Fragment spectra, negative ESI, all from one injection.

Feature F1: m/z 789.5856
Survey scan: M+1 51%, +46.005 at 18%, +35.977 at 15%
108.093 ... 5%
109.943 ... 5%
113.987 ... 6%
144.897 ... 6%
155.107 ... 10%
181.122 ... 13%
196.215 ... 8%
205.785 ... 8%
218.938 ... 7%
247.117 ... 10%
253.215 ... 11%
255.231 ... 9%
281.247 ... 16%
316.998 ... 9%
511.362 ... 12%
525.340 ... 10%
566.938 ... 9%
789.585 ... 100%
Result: Best ion formula, uncertain: C47H81O9-. It comes off at 311 s. Energy setting: 35.
Assigned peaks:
155.107 = C9H15O2-
181.122 = C11H17O2-
247.117 = C11H19O6-
253.215 = C16H29O2-
255.231 = C16H31O2-
281.247 = C18H33O2-
511.362 = C29H51O7-
525.340 = C29H49O8-
789.585 = C47H81O9- precursor

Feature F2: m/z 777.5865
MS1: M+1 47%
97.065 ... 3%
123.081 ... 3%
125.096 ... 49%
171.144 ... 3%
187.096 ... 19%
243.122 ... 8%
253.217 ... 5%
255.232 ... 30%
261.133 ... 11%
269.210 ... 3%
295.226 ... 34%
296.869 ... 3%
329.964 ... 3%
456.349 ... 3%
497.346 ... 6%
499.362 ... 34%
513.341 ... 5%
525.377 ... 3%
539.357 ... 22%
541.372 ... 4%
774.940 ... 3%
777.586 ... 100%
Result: Best ion formula, uncertain: C46H81O9-. It comes off at 313 s. Energy setting: 35.
Assigned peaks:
97.065 = C6H9O-
123.081 = C8H11O-
125.096 = C8H13O-
187.096 = C9H15O4-
243.122 = C12H19O5-
253.217 = C16H29O2-
255.232 = C16H31O2-
261.133 = C12H21O6-
269.210 = C16H29O3-
295.226 = C18H31O3-
497.346 = C28H49O7-
499.362 = C28H51O7-
513.341 = C28H49O8-
525.377 = C30H53O7-
539.357 = C30H51O8-
541.372 = C30H53O8-
777.586 = C46H81O9- precursor

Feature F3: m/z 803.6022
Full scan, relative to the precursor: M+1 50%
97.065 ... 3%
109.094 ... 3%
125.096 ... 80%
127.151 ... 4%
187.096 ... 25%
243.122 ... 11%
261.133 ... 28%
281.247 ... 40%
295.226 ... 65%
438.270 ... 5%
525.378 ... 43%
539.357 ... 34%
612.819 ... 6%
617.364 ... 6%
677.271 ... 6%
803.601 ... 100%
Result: Best ion formula, uncertain: C48H83O9-. It comes off at 314 s. Energy setting: 35.
Assigned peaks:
97.065 = C6H9O-
125.096 = C8H13O-
187.096 = C9H15O4-
243.122 = C12H19O5-
261.133 = C12H21O6-
281.247 = C18H33O2-
295.226 = C18H31O3-
525.378 = C30H53O7-
539.357 = C30H51O8-
803.601 = C48H83O9- precursor

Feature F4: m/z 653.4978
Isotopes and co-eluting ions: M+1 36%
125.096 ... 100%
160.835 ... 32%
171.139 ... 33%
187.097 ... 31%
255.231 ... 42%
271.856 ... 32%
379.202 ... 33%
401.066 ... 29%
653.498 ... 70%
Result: Best ion formula, uncertain: C38H69O8-. This scan alone may not settle the call. Estimated probability 0.83. It comes off at 314 s. Energy setting: 35.
Assigned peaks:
125.096 = C8H13O-
171.139 = C10H19O2-
187.097 = C9H15O4-
255.231 = C16H31O2-
653.498 = C38H69O8- precursor

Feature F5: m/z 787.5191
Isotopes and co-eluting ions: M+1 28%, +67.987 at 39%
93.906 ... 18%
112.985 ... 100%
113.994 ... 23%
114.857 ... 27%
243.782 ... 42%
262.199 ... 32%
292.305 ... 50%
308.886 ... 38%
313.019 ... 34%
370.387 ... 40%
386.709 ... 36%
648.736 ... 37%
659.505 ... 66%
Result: Best ion formula, uncertain: C39H77N2NaO10P-. This ion alone may not settle the call. Some main peaks are unassigned, so the spectrum may be mixed. It comes off at 314 s. Energy setting: 35.

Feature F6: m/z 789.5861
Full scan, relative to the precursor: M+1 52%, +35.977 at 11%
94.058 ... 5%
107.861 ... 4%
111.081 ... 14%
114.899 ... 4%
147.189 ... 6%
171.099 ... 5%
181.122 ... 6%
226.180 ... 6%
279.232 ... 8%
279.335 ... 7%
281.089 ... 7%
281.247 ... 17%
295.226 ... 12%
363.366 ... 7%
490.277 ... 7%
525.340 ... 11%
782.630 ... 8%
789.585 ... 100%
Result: Best ion formula, uncertain: C47H81O9-. It comes off at 315 s. Energy setting: 35.
Assigned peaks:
111.081 = C7H11O-
181.122 = C11H17O2-
279.232 = C18H31O2-
281.089 = C10H17O9-
281.247 = C18H33O2-
295.226 = C18H31O3-
525.340 = C29H49O8-
789.585 = C47H81O9- precursor

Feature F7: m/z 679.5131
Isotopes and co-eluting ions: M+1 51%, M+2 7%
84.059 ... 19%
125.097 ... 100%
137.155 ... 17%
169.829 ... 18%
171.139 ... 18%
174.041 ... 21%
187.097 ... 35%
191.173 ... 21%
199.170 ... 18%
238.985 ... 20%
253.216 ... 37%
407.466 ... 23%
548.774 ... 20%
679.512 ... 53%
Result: Best ion formula, uncertain: C40H71O8-. This scan alone may not settle the call. Estimated probability 0.88. It comes off at 316 s. Energy setting: 35.
Assigned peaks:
125.097 = C8H13O-
171.139 = C10H19O2-
187.097 = C9H15O4-
199.170 = C12H23O2-
253.216 = C16H29O2-
679.512 = C40H71O8- precursor

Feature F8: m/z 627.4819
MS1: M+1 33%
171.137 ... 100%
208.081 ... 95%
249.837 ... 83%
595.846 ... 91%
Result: Best ion formula, uncertain: C36H67O8-. It comes off at 316 s. Energy setting: 35.

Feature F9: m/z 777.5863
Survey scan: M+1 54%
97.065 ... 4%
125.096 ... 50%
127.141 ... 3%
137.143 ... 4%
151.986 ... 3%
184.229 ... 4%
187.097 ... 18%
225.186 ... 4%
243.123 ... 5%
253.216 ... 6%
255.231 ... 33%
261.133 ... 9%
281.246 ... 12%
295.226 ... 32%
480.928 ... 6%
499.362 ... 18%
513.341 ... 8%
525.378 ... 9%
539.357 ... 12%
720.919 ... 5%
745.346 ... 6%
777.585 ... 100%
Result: Best ion formula, uncertain: C46H81O9-. It comes off at 317 s. Energy setting: 35.
Assigned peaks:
97.065 = C6H9O-
125.096 = C8H13O-
187.097 = C9H15O4-
225.186 = C14H25O2-
243.123 = C12H19O5-
253.216 = C16H29O2-
255.231 = C16H31O2-
261.133 = C12H21O6-
281.246 = C18H33O2-
295.226 = C18H31O3-
499.362 = C28H51O7-
513.341 = C28H49O8-
525.378 = C30H53O7-
539.357 = C30H51O8-
777.585 = C46H81O9- precursor

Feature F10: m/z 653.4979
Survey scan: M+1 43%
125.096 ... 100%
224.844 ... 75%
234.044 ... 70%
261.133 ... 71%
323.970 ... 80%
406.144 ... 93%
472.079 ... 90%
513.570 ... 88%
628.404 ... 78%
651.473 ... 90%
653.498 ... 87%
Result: Best ion formula, uncertain: C38H69O8-. This scan alone may not settle the call. Some main peaks are unassigned, so the spectrum may be mixed. It comes off at 317 s. Energy setting: 35.

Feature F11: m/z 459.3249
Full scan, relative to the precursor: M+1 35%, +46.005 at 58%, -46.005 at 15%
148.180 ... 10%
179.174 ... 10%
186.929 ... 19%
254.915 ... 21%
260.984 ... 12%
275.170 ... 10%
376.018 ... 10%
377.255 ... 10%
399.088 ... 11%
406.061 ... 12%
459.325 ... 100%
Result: Best ion formula, uncertain: C32H43O2-. This ion alone may not settle the call. Some main peaks are unassigned, so the spectrum may be mixed. It comes off at 319 s. Energy setting: 35.

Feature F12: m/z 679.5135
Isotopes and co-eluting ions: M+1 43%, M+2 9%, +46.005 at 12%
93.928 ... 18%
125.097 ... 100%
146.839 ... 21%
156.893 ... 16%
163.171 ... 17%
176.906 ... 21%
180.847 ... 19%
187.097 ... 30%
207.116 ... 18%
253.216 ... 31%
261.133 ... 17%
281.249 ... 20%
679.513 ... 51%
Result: Ion formula C40H71O8-; adduct and structure open. This scan alone may not settle the call. Estimated probability 0.93. It comes off at 320 s. Energy setting: 35.
Assigned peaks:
125.097 = C8H13O-
187.097 = C9H15O4-
207.116 = C16H15-
253.216 = C16H29O2-
261.133 = C12H21O6-
281.249 = C18H33O2-
679.513 = C40H71O8- precursor

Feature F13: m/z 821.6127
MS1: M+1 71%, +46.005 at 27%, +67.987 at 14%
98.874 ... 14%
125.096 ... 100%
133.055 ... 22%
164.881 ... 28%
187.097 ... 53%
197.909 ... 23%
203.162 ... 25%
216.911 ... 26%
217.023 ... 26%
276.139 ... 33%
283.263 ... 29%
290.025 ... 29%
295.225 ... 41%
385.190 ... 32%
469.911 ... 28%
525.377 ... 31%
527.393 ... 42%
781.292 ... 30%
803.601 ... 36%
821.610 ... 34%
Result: Best ion formula, uncertain: C48H85O10-. It comes off at 320 s. Energy setting: 35.
Assigned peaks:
125.096 = C8H13O-
187.097 = C9H15O4-
283.263 = C18H35O2-
295.225 = C18H31O3-
525.377 = C30H53O7-
527.393 = C30H55O7-
803.601 = C48H83O9- loss of H2O
821.610 = C48H85O10- precursor

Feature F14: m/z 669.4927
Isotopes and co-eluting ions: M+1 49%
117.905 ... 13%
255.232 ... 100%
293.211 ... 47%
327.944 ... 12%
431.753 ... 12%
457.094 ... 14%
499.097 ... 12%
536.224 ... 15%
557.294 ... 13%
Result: Formula candidates: C38H69O9- (40% of fragment height). It comes off at 320 s. Energy setting: 35.

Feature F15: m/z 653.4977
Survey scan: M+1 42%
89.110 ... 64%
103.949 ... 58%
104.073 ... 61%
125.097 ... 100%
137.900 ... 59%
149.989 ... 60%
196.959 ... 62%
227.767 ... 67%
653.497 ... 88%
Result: Best ion formula, uncertain: C38H69O8-. This scan alone may not settle the call. Some main peaks are unassigned, so the spectrum may be mixed. It comes off at 320 s. Energy setting: 35.

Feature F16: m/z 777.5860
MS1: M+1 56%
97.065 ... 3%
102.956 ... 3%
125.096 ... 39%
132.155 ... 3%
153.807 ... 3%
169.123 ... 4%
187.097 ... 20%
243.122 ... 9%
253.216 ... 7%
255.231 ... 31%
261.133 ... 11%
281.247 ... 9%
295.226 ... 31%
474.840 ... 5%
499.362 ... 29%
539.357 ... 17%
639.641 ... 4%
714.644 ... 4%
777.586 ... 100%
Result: Best ion formula, uncertain: C46H81O9-. It comes off at 321 s. Energy setting: 35.
Assigned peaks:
97.065 = C6H9O-
125.096 = C8H13O-
169.123 = C10H17O2-
187.097 = C9H15O4-
243.122 = C12H19O5-
253.216 = C16H29O2-
255.231 = C16H31O2-
261.133 = C12H21O6-
281.247 = C18H33O2-
295.226 = C18H31O3-
499.362 = C28H51O7-
539.357 = C30H51O8-
777.586 = C46H81O9- precursor

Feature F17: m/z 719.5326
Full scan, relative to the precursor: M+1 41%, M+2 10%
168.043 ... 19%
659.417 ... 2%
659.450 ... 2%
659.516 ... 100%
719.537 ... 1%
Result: Best ion formula, uncertain: C38H76N2O8P-. It comes off at 321 s. Energy setting: 35.

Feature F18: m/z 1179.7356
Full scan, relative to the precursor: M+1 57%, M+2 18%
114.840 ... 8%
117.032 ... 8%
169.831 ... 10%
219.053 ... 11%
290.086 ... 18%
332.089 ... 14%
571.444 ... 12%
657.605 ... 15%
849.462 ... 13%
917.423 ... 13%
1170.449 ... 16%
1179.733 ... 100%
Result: Best ion formula, uncertain: C59H107N2O21-. It comes off at 322 s. Energy setting: 35.

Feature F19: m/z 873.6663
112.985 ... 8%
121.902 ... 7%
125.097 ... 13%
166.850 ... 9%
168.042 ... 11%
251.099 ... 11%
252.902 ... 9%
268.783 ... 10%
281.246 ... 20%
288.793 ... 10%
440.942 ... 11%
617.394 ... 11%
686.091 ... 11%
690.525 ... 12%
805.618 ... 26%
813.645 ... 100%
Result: Likely the lipid SM 42:2;O3 (C47H93N2O7P, [M+HCOO]-). This scan alone may not settle the call. Estimated probability 0.77. The spectrum may be mixed. It comes off at 322 s. Energy setting: 35.
Assigned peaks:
125.097 = C8H13O-
168.042 = C4H11NO4P-
281.246 = C18H33O2-
617.394 = C31H58N2O8P-
805.618 = C47H86N2O6P- loss of CH8O3
813.645 = C46H90N2O7P- loss of C2H4O2

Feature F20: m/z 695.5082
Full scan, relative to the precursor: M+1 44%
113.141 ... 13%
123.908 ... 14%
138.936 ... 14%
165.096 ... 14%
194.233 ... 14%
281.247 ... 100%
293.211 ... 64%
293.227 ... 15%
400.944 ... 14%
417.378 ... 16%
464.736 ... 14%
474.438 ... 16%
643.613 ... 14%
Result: Formula candidates: C37H77O7P2- (63% of fragment height). It comes off at 323 s. Energy setting: 35.

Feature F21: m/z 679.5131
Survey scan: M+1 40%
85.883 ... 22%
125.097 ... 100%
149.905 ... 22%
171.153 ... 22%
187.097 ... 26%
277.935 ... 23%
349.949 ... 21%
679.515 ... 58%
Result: Best ion formula, uncertain: C40H71O8-. This scan alone may not settle the call. Estimated probability 0.88. It comes off at 323 s. Energy setting: 35.
Assigned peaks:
125.097 = C8H13O-
187.097 = C9H15O4-
679.515 = C40H71O8- precursor

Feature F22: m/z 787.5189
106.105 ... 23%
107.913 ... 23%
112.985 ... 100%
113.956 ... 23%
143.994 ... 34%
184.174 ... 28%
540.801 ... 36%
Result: Best ion formula, uncertain: C39H77N2NaO10P-. This ion alone may not settle the call. Estimated probability 0.59. The spectrum may be mixed. It comes off at 324 s. Energy setting: 35.
Assigned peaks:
112.985 = C2H2NaO4-
143.994 = C4H2NO5-

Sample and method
Organism: Homo sapiens
Acquired on: Obitrap ID-X Tribrid
Clinical group: deceased body donor
Material: tibial bone
Time: 2-10 days (fresh, pre-placement)
Decomposition stage: Fresh
Method: HILIC, negative ESI, metabolomics
Title: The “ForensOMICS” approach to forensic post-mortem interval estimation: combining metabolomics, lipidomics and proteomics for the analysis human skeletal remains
